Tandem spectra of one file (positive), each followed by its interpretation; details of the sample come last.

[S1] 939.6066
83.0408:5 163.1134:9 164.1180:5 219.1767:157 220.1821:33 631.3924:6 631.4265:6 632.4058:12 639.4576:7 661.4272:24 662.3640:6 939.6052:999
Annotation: [M+Na]+ of C56H84O10; best candidate, uncertain: CC(C)(C)c1cc(CCC(=O)OCC(CO)(COC(=O)CCc2cc(C(C)(C)C)c(O)c(C(C)(C)C)c2)COC(=O)CCc2cc(C(C)(C)C)c(O)c(C(C)(C)C)c2)cc(C(C)(C)C)c1O. Estimated probability 0.64. RT = 7.9 min.
Fragment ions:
163.1134 = C11H15O+
219.1767 = C15H23O+
631.3924 = C36H55O9+
939.6052 = C56H84NaO10+ (precursor)
Chance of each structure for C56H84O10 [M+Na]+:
CC(C)(C)c1cc(CCC(=O)OCC(CO)(COC(=O)CCc2cc(C(C)(C)C)c(O)c(C(C)(C)C)c2)COC(=O)CCc2cc(C(C)(C)C)c(O)c(C(C)(C)C)c2)cc(C(C)(C)C)c1O 64%
something else 36%

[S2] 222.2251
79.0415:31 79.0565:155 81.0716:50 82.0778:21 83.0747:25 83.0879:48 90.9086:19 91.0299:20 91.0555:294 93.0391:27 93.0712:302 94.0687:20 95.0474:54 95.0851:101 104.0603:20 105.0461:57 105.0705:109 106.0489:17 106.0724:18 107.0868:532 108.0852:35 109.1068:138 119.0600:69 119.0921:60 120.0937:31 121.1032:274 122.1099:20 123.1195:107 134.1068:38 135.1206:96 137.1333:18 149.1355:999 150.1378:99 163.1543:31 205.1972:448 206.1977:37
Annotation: Low-mass fragments fit 121.1032 C9H13+, 107.0868 C8H11+, 93.0712 C7H9+. RT = 8.1 min

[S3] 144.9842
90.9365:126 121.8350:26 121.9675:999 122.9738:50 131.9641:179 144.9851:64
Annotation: The ion is C5H2N2NaS+. A better scan would help confirm this. Much of the strong signal is not assigned to this ion. RT = 8.2 min

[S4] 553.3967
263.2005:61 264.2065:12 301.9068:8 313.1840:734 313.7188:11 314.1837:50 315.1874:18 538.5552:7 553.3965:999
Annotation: Ion C30H58NaO5S+, likely [M+Na]+ of C30H58O5S; structure open. Estimated probability 0.71. RT = 8.3 min.
Chance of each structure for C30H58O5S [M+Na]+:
Didodecyl 3,3'-sulphinylbispropionate, CCCCCCCCCCCCOC(=O)CC[S+]([O-])CCC(=O)OCCCCCCCCCCCC 37%
something else 63%

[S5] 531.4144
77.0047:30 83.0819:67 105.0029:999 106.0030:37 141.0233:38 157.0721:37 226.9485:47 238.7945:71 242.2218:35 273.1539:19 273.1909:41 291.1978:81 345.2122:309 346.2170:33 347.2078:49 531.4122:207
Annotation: Tentative composition C30H59O5S+. A better scan would help confirm this. Much of the strong signal is not assigned to this ion. RT = 8.3 min

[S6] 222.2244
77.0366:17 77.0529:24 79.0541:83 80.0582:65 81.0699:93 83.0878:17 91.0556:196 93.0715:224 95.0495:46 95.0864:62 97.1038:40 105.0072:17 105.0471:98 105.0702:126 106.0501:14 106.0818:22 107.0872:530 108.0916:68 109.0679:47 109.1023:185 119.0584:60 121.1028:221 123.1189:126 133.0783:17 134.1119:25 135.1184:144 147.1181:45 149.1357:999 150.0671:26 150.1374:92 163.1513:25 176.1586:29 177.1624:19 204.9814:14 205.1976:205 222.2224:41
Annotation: The ion is C15H28N+. Estimated probability 0.99. RT = 8.5 min.
Fragment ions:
79.0541 = C6H7+
81.0699 = C6H9+
91.0556 = C7H7+
93.0715 = C7H9+
95.0864 = C7H11+
105.0702 = C8H9+
107.0872 = C8H11+
109.1023 = C8H13+
121.1028 = C9H13+
123.1189 = C9H15+
135.1184 = C10H15+
205.1976 = C15H25+
222.2224 = C15H28N+ (precursor)

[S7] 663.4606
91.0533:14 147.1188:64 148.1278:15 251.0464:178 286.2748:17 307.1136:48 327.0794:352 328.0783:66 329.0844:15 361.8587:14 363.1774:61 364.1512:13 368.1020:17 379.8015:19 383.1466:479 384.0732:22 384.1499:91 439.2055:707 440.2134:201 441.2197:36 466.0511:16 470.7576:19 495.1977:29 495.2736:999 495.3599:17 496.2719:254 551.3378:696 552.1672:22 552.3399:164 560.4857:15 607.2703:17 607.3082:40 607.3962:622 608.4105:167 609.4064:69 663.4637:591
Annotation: Likely Tris(2,4-di-tert-butylphenyl)phosphate, CC(C)(C)c1ccc(OP(=O)(Oc2ccc(C(C)(C)C)cc2C(C)(C)C)Oc2ccc(C(C)(C)C)cc2C(C)(C)C)c(C(C)(C)C)c1 (C42H63O4P, [M+H]+). Class: Organic phosphoric acids and derivatives. Estimated probability 0.81. RT = 9.7 min.
Fragment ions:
147.1188 = C11H15+
251.0464 = C12H12O4P+
383.1466 = C22H24O4P+
439.2055 = C26H32O4P+
495.2736 = C30H40O4P+
551.3378 = C34H48O4P+
607.3962 = C38H56O4P+
609.4064 = C38H58O4P+
663.4637 = C42H64O4P+ (precursor)
Chance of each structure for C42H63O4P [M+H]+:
Tris(2,4-di-tert-butylphenyl)phosphate, CC(C)(C)c1ccc(OP(=O)(Oc2ccc(C(C)(C)C)cc2C(C)(C)C)Oc2ccc(C(C)(C)C)cc2C(C)(C)C)c(C(C)(C)C)c1 81%
something else 19%

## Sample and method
Instrument: Maxis II HD
Material: eicosanoid lipid standards
Run type: standard
Data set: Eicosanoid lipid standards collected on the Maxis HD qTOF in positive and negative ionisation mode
Keywords: Eicosanoids, Lipids
